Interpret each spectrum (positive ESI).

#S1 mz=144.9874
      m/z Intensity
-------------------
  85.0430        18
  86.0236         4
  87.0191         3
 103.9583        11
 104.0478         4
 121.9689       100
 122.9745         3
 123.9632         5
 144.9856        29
Reads as inorganic or metal-containing ion. (p = 0.80). Retention time: 501 s.

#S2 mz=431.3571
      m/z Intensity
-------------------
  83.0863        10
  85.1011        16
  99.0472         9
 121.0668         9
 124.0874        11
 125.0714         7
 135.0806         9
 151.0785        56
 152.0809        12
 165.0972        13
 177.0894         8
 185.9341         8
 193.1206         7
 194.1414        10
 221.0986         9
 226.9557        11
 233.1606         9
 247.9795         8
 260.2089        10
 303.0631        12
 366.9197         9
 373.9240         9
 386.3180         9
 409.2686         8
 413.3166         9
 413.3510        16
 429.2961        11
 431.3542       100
Low-mass fragments fit 85.1011 C6H13+, 83.0863 C6H11+. Retention time: 397 s.

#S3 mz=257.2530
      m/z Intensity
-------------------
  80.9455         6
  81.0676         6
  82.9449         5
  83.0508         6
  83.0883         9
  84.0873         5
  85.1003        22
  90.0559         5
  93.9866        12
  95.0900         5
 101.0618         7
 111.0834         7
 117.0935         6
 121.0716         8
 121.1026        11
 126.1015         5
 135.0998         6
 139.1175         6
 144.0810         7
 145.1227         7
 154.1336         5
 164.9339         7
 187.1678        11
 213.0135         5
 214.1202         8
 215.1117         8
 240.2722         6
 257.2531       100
Not annotated. Retention time: 448 s.

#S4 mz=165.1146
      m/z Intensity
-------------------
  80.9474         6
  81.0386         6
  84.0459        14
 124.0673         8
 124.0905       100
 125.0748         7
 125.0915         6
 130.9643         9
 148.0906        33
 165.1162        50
Ion formula probably C8H13N4+. This scan alone may not settle the call. Much of the strong signal is not assigned to this ion. Retention time: 475 s.

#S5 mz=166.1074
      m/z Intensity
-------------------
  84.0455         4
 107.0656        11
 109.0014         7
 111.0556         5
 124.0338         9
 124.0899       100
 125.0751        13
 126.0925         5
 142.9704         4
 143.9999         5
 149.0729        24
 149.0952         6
Unassigned. Retention time: 459 s.

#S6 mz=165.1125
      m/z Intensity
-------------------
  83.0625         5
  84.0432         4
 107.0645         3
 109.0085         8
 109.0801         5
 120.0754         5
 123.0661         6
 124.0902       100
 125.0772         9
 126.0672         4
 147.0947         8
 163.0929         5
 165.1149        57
Ion formula probably C8H13N4+. This scan alone may not settle the call. Much of the strong signal is not assigned to this ion. Retention time: 472 s.

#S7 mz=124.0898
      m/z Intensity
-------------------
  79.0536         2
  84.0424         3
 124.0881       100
Ion formula probably C6H10N3+. Retention time: 393 s.

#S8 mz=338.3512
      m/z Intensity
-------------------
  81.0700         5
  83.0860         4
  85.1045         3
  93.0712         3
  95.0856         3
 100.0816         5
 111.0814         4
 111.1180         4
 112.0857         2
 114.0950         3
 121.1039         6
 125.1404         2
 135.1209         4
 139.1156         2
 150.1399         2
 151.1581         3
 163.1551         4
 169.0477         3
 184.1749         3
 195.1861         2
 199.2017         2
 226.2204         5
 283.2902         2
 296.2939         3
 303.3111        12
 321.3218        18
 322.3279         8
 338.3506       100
Low-mass fragments fit 111.1180 C8H15+, 111.0814 C7H11O+, 93.0712 C7H9+, 83.0860 C6H11+, 81.0700 C6H9+. Retention time: 496 s.

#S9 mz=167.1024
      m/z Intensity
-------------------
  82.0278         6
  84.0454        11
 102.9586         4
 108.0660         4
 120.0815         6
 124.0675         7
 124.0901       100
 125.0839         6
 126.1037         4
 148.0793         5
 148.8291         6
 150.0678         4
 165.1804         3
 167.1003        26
Unknown. Retention time: 464 s.

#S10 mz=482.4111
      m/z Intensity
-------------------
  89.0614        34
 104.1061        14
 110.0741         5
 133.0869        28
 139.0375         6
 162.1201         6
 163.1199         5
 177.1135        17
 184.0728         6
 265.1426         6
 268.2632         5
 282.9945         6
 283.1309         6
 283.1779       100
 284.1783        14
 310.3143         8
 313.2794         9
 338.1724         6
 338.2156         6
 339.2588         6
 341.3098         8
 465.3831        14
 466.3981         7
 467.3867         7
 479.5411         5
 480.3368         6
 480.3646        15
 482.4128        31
Precursor loses NH3 to 465.3831. Low-mass fragments fit 104.1061 C5H14NO+. Retention time: 403 s.

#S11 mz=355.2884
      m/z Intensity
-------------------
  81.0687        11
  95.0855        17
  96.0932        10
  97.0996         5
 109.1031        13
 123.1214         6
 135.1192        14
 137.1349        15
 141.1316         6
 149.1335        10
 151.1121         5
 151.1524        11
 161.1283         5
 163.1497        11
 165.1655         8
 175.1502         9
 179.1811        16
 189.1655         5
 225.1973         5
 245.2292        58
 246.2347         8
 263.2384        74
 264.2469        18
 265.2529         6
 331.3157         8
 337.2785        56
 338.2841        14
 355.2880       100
Precursor loses H2O to 337.2785. Low-mass fragments fit 149.1335 C11H17+, 95.0855 C7H11+. Retention time: 400 s.

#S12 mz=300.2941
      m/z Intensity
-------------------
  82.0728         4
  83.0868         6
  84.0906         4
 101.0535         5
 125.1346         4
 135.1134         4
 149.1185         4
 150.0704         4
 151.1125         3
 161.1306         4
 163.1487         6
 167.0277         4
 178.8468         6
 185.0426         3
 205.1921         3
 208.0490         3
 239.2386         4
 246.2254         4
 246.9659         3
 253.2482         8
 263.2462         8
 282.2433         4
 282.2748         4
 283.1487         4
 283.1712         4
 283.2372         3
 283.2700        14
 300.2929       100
Low-mass fragments fit 83.0868 C6H11+. Retention time: 397 s.

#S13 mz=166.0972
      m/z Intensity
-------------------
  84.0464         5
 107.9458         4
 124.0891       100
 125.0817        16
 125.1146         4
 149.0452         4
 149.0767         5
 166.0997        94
Formula candidates: C8H12N3O+ 0.11. Retention time: 466 s.

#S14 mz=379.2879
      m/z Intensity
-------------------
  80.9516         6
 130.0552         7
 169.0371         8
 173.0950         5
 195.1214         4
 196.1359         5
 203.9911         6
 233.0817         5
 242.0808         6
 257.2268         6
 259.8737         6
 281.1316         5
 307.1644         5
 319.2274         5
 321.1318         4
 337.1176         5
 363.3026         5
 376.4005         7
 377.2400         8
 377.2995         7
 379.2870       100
Ion formula probably C23H39O4+. This scan alone may not settle the call. Retention time: 426 s.

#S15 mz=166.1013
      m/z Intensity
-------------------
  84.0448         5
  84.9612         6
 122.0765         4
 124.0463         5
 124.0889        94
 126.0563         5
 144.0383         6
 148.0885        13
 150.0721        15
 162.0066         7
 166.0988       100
No annotation. Retention time: 407 s.

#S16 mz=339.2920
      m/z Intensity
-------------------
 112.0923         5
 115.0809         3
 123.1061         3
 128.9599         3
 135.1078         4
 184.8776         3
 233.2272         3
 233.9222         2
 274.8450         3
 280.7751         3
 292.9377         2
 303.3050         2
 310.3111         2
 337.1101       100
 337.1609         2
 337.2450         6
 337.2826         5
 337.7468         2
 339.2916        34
Ion formula probably C21H39O3+. This scan alone may not settle the call. Much of the strong signal is not assigned to this ion. Retention time: 444 s.

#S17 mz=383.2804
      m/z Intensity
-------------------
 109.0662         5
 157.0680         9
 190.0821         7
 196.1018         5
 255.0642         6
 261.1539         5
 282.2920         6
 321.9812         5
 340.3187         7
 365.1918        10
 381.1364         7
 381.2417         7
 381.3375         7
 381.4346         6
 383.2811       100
Ion formula probably C22H39O5+. This scan alone may not settle the call. Retention time: 434 s.

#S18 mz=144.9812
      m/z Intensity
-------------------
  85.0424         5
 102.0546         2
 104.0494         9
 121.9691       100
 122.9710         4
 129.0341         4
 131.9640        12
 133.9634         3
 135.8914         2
Reads as inorganic or metal-containing ion. (p = 0.80). Retention time: 503 s.

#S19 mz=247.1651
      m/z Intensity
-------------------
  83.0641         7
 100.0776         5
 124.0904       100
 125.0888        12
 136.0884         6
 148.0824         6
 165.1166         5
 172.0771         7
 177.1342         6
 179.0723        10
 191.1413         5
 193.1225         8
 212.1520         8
Ion formula C12H19N6+; adduct and structure open. This scan alone may not settle the call. Much of the strong signal is not assigned to this ion. Retention time: 489 s.

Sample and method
Source: Homo sapiens
Acquired on: impact
Preparation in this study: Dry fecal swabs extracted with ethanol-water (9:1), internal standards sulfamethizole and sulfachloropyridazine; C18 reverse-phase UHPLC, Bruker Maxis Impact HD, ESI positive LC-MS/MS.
Run details: material: feces; method: C18 reverse phase, ESI positive, Maxis Impact HD; extract: ethanol-water (9:1); clinical group: healthy; time: day 18
Title: Malawi Legume Study
Accession: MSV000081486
